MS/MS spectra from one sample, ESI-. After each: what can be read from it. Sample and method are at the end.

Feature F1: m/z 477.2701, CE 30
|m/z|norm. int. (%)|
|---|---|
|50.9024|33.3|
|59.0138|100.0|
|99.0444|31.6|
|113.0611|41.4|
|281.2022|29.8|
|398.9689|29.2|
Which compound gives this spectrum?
Tentative composition C23H41O10-. Another ion of the same compound would help confirm this. The spectrum may be mixed. tR 654 s.
Peak formulas, by exact mass: 59.0138 C2H3O2- | 99.0444 C5H7O2- | 113.0611 C6H9O2-

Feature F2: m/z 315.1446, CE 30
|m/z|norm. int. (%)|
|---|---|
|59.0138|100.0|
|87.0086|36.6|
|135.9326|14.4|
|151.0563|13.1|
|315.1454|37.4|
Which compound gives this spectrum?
Tentative composition C15H23O7-. The spectrum may be mixed. tR 655 s.
Peak formulas, by exact mass: 59.0138 C2H3O2- | 87.0086 C3H3O3- | 151.0563 C12H7- | 315.1454 C15H23O7- precursor

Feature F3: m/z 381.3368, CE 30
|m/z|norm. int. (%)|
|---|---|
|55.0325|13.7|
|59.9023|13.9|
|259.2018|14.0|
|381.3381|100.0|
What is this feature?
Tentative composition C24H45O3-. This scan alone may not settle the call. The spectrum may be mixed. tR 655 s.

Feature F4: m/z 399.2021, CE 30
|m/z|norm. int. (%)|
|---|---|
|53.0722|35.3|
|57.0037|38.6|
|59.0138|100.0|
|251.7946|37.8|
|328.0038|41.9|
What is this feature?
The ion is C20H31O8-. This scan alone may not settle the call. Much of the strong signal is not assigned to this ion. The spectrum may be mixed. tR 654 s.

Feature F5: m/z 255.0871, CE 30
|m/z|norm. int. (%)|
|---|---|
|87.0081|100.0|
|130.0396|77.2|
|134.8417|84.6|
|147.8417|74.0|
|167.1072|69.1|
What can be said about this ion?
The ion is C12H15O6-. The spectrum may be mixed. tR 656 s.

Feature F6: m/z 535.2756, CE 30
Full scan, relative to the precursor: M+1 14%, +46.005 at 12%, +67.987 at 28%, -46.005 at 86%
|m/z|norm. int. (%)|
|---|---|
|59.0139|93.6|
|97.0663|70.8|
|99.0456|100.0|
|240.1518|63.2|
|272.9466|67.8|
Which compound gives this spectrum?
Tentative composition C25H43O12-. Another ion of the same compound would help confirm this. tR 654 s.
Peak formulas, by exact mass: 59.0139 C2H3O2- | 97.0663 C6H9O- | 99.0456 C5H7O2- | 240.1518 C17H20O-•

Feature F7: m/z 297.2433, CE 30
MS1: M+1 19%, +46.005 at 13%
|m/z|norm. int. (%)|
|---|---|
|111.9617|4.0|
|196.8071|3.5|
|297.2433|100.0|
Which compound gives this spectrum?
Tentative composition C18H33O3-. This scan alone may not settle the call. tR 655 s.

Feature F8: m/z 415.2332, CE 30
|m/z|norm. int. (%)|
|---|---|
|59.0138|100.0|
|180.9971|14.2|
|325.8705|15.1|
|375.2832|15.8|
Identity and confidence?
Tentative composition C21H35O8-. The spectrum may be mixed. tR 655 s.
Peak formulas, by exact mass: 59.0138 C2H3O2-

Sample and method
MS platform: Thermo Orbitrap ID-X Tribrid
Sample: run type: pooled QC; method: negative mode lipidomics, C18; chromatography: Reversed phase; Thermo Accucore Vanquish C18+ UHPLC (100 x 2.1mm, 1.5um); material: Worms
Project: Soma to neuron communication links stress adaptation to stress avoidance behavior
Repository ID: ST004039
